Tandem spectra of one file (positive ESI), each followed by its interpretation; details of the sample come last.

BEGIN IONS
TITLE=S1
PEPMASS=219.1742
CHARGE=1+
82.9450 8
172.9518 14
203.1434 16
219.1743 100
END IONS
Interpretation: Composition C15H23O+; not identified further. RT = 354 s

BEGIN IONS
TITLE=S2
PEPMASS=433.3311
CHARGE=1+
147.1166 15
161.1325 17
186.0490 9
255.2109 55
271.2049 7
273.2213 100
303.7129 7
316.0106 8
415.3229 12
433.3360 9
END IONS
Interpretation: [M+H]+ of C27H44O4; a weak lead is Barbourgenin, CC1C2C(CC3C4CCC5CC(O)CCC5(C)C4CCC32C)OC12CCC(CO)CO2 or something close to it. RT = 382 s.
Ranked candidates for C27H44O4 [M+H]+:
Barbourgenin, CC1C2C(CC3C4CCC5CC(O)CCC5(C)C4CCC32C)OC12CCC(CO)CO2 (0.05)
CC1C2C(CC3C4CCC5CC(O)CCC5(C)C4CCC32C)OC12CCC(C)(O)CO2 (0.05)
CC1COC2(OC3CC4C5CCC6CC(O)CCC6(C)C5CCC4(C)C3C2C)C(O)C1 (0.04)
CC1COC(C2(O)OC3CC4C5CCC6CC(O)CCC6(C)C5CCC4(C)C3C2C)C1 (0.03)
other (0.83)
Peak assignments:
433.3360 = precursor
273.2213 = C19H29O+
271.2049 = C19H27O+
255.2109 = C19H27+
161.1325 = C12H17+
147.1166 = C11H15+

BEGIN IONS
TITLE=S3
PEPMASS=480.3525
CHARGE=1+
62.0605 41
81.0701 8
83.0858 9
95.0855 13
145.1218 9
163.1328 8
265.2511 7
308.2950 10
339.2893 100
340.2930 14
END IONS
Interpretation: Formula candidates: C24H50NO8+, score 0.85. Assuming C24H50NO8+: fragment formulas: 339.2893 C21H39O3+, 163.1328 C8H19O3+, 145.1218 C8H17O2+, 95.0855 C7H11+, 83.0858 C6H11+, 81.0701 C6H9+. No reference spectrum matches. RT = 380 s

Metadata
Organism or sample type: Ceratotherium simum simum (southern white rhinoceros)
Mass spectrometer: Q Exactive
Preparation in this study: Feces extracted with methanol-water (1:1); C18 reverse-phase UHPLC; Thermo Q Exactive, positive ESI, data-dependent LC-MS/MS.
Run details: extract: methanol-water (1:1); method: C18 reverse phase, positive ESI, Q Exactive; sex: male; health: healthy; material: feces
Title: SD Zoo - Rhino fecal samples 2019
Keywords: Rhino, fecal
Repository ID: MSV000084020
